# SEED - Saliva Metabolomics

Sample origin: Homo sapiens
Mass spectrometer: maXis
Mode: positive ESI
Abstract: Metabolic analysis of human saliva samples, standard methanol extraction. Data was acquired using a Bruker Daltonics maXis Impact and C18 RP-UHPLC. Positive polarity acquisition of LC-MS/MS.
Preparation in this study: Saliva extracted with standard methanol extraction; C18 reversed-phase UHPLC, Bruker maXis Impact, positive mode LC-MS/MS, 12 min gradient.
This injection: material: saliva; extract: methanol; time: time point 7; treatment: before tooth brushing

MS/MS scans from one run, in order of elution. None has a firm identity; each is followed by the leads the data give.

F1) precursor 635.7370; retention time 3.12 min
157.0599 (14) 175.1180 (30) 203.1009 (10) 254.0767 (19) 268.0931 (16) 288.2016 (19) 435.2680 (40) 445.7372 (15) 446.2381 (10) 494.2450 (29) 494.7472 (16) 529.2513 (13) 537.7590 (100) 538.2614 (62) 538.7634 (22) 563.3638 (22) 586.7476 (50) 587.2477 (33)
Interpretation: Precursor loses H3PO4 to 537.7590. Formula: undetermined. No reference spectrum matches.

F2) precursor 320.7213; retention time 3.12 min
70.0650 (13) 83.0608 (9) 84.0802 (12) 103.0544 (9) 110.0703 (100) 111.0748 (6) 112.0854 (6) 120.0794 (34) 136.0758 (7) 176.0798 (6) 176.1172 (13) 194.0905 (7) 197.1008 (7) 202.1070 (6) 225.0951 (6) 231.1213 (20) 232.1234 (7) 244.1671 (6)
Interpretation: Small ions: 103.0544 C8H7+, 84.0802 C5H10N+, 83.0608 C4H7N2+, 70.0650 C4H8N+. Formula: undetermined. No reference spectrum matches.

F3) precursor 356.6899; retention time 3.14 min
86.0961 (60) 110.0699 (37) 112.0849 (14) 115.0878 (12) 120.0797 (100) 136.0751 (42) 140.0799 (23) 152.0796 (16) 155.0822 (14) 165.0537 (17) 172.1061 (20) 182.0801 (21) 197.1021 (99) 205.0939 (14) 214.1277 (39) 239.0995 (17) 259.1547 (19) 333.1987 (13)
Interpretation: Small ions: 86.0961 C5H12N+. Commonly read as 86.0961 (leucine or isoleucine immonium), though other structures fit. Formula: undetermined. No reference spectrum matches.

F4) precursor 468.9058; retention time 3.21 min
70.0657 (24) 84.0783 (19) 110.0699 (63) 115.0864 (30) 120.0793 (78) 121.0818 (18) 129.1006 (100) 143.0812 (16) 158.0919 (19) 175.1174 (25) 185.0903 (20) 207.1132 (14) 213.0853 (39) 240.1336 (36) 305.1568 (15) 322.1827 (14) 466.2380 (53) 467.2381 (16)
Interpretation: Small ions: 115.0864 C5H11N2O+, 70.0657 C4H8N+. Commonly read as 70.0657 (proline immonium), though other structures fit. Formula: undetermined. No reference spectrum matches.

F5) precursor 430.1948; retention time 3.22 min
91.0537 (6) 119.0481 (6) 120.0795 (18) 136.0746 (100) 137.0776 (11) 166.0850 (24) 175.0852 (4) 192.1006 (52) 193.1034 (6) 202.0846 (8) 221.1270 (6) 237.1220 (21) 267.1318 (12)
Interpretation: Likely Tyr-Thr-Phe, CC(O)C(NC(=O)C(N)Cc1ccc(O)cc1)C(=O)NC(Cc1ccccc1)C(=O)O or a close isomer (C22H27N3O6, [M+H]+). Class: Carboxylic acids and derivatives.
Peak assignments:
m/z 267.1318 C13H19N2O4+
m/z 237.1220 C12H17N2O3+
m/z 221.1270 C12H17N2O2+
m/z 202.0846 C12H12NO2+
m/z 192.1006 C11H14NO2+
m/z 175.0852 C10H11N2O+
m/z 166.0850 C9H12NO2+
m/z 136.0746 C8H10NO+
m/z 120.0795 C8H10N+
m/z 119.0481 C8H7O+
m/z 91.0537 C7H7+
Structure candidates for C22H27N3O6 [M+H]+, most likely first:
Tyr-Thr-Phe, CC(O)C(NC(=O)C(N)Cc1ccc(O)cc1)C(=O)NC(Cc1ccccc1)C(=O)O (75%)
something else (25%)

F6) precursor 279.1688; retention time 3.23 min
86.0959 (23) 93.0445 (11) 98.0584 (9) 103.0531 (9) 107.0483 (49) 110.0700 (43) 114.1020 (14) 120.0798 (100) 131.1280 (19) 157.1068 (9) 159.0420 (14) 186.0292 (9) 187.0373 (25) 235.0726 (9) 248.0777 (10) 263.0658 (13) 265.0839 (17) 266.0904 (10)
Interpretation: [M+H]+ of C15H22N2O3; a weak lead is H-Phe-Leu-OH, CC(C)CC(NC(=O)C(N)Cc1ccccc1)C(=O)O or something close to it. Class: Carboxylic acids and derivatives.
Peak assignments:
m/z 120.0798 C8H10N+
m/z 107.0483 C7H7O+
m/z 103.0531 C8H7+
m/z 98.0584 C5H8NO+
m/z 93.0445 C5H5N2+
m/z 86.0959 C5H12N+

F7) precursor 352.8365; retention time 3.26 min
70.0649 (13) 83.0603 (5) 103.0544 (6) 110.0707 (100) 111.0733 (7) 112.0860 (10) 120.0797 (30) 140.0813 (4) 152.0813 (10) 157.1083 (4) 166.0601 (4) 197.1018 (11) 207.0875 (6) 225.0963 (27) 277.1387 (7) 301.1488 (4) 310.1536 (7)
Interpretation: Small ions: 103.0544 C8H7+, 83.0603 C4H7N2+, 70.0649 C4H8N+. Formula: undetermined. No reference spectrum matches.

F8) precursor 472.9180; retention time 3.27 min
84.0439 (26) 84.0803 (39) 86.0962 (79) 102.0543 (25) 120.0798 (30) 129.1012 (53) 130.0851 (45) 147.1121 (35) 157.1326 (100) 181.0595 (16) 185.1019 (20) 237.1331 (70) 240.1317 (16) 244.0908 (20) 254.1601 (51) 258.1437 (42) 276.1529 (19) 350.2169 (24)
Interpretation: Small ions: 102.0543 C4H8NO2+, 86.0962 C5H12N+, 84.0803 C5H10N+. Commonly read as 86.0962 (leucine or isoleucine immonium), 84.0803 (lysine or pipecolate immonium), though other structures fit. Formula: undetermined. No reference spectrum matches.

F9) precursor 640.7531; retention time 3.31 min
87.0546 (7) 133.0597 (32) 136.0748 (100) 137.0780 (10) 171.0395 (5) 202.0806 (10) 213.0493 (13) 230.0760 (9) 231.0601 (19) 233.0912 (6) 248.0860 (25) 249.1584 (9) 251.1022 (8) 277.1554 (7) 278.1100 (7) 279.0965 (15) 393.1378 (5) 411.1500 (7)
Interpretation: Small ions: 87.0546 C3H7N2O+. Formula: undetermined. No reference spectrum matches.

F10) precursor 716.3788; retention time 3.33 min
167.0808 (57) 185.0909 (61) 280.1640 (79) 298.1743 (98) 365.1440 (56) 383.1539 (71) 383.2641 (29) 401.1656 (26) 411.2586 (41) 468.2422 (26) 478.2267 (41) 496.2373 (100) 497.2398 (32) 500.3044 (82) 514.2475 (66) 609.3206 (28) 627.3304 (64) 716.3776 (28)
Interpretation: C31H54N7O12+; most likely C31H53N7O12 as [M+H]+. No structure assigned.
Peak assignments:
m/z 716.3776 C31H54N7O12+ precursor
m/z 627.3304 C28H47N6O10+ (C3H7NO2 lost)
m/z 609.3206 C28H45N6O9+
m/z 280.1640 C14H22N3O3+
m/z 185.0909 C8H13N2O3+
m/z 167.0808 C8H11N2O2+

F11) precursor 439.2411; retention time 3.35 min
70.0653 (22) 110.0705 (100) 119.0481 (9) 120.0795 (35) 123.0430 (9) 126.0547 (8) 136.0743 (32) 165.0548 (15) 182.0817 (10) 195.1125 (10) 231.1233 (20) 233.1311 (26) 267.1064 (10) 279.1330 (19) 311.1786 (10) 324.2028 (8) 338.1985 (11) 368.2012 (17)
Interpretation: Small ions: 70.0653 C4H8N+. Commonly read as 70.0653 (proline immonium), though other structures fit. Formula: undetermined. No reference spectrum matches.

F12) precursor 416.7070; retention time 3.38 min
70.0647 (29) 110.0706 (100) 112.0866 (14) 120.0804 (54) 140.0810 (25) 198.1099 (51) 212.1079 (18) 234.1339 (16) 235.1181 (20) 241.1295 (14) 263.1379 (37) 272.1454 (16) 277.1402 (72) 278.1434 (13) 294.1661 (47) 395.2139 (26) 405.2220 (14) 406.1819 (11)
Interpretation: Small ions: 120.0804 C8H10N+, 70.0647 C4H8N+. Commonly read as 120.0804 (phenylalanine immonium), 70.0647 (proline immonium), though other structures fit. Formula: undetermined. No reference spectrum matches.

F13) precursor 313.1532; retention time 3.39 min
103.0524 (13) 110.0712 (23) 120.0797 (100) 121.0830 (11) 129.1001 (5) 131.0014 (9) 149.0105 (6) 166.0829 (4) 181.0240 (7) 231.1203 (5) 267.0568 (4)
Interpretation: [M+H]+ of C18H20N2O3; a weak lead is Phe-Phe, NC(Cc1ccccc1)C(=O)NC(Cc1ccccc1)C(=O)O or something close to it. Class: Carboxylic acids and derivatives. This scan alone may not settle the call.
Peak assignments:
m/z 120.0797 C8H10N+
Structure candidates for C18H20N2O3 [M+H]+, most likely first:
Phe-Phe, NC(Cc1ccccc1)C(=O)NC(Cc1ccccc1)C(=O)O (55%)
something else (45%)

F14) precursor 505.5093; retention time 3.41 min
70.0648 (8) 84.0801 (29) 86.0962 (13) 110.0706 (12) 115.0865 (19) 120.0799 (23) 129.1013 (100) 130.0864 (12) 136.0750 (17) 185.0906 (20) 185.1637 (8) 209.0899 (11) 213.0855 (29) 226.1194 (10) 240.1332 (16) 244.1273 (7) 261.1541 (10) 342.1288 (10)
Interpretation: Small ions: 115.0865 C5H11N2O+, 86.0962 C5H12N+, 84.0801 C5H10N+, 70.0648 C4H8N+. Commonly read as 84.0801 (lysine or pipecolate immonium), though other structures fit. Candidate ion formulas, none certain: C33H65N2O+ (48% of fragment height). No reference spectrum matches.

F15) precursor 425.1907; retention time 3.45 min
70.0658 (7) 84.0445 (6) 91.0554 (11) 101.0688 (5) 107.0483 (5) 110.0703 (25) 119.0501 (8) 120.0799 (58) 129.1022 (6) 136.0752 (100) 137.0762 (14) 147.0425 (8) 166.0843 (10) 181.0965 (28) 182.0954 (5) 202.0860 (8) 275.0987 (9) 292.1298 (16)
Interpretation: Small ions: 84.0445 C4H6NO+, 70.0658 C4H8N+. Formula: undetermined. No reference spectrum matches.

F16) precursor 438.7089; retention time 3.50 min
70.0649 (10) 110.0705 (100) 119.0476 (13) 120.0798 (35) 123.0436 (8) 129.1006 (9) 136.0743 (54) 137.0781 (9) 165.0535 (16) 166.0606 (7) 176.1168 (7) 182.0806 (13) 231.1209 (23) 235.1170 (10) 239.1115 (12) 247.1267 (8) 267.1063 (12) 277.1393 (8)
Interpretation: Small ions: 70.0649 C4H8N+. Formula: undetermined. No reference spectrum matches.

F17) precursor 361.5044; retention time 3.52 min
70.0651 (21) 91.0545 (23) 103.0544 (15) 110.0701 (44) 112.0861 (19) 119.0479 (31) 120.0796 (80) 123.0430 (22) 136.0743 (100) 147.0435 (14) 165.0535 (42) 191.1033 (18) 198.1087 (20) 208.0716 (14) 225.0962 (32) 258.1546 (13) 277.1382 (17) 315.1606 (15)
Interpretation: Small ions: 103.0544 C8H7+, 91.0545 C7H7+, 70.0651 C4H8N+. Commonly read as 91.0545 (benzyl or tropylium), 70.0651 (proline immonium), though other structures fit. Formula: undetermined. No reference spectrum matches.

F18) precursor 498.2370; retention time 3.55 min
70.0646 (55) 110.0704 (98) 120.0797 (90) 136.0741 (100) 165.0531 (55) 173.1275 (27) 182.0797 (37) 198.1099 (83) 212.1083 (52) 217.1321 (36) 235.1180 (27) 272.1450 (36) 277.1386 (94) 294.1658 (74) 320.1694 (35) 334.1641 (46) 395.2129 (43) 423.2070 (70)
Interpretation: Precursor loses C2H5NO2 to 423.2070. Small ions: 70.0646 C4H8N+. Commonly read as 70.0646 (proline immonium), though other structures fit. Formula: undetermined. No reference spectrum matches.

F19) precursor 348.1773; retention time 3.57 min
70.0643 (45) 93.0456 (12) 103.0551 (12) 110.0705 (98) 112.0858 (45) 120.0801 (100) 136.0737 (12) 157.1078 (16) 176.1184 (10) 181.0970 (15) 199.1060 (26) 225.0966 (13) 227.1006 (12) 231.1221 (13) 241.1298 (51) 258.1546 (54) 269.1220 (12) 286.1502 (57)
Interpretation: Small ions: 70.0643 C4H8N+. Commonly read as 70.0643 (proline immonium), though other structures fit. Formula: undetermined. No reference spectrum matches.

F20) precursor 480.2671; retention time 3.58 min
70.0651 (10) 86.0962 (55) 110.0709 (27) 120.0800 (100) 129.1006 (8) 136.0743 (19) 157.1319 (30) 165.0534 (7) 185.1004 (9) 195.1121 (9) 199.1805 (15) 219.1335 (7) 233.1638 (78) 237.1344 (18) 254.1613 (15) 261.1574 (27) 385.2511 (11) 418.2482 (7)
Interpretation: Small ions: 86.0962 C5H12N+, 70.0651 C4H8N+. Commonly read as 86.0962 (leucine or isoleucine immonium), though other structures fit. Formula: undetermined. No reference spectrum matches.

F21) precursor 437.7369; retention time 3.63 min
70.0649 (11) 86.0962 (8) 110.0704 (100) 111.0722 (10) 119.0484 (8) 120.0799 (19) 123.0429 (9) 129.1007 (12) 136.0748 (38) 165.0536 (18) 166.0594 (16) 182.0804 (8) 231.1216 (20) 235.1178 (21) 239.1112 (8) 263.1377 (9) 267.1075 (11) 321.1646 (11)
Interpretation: Small ions: 86.0962 C5H12N+, 70.0649 C4H8N+. Formula: undetermined. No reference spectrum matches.

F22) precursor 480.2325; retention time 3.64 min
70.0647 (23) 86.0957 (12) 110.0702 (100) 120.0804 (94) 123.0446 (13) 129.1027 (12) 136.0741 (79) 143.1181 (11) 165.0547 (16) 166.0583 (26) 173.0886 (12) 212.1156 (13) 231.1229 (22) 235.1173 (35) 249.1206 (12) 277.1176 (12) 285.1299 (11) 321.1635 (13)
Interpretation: Ion formula probably C28H34NO6+. This scan alone may not settle the call.
Peak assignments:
m/z 321.1635 C25H21+
m/z 285.1299 C14H21O6+
m/z 235.1173 C10H19O6+
m/z 231.1229 C11H19O5+
m/z 165.0547 C9H9O3+
m/z 136.0741 C8H10NO+
m/z 123.0446 C7H7O2+
m/z 120.0804 C8H10N+
m/z 86.0957 C5H12N+
m/z 70.0647 C4H8N+

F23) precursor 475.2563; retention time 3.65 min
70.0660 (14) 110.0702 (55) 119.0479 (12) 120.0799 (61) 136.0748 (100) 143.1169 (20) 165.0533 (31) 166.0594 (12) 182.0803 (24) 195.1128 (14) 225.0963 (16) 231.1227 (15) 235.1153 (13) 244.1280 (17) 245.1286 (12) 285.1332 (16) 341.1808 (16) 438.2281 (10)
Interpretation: Small ions: 70.0660 C4H8N+. Formula: undetermined. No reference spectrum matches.

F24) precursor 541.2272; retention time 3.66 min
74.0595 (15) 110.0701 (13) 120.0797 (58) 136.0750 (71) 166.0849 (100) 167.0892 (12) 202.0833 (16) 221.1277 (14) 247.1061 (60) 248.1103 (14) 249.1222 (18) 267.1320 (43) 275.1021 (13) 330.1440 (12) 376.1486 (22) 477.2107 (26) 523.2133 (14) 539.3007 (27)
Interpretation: Precursor loses H2O to 523.2133, CH2O2 + H2O to 477.2107. Small ions: 74.0595 C3H8NO+. Candidate ion formulas, none certain: C27H33N4O8+ (95% of fragment height). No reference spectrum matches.

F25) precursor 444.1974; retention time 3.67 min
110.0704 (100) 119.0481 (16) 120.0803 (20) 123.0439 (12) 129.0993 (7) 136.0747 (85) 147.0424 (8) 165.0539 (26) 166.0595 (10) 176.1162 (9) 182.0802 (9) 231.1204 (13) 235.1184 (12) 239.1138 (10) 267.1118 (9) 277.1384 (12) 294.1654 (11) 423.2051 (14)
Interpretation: Candidate ion formulas, none certain: C19H30N3O9+ (89% of fragment height); C22H31NNaO7+ (89% of fragment height). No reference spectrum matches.
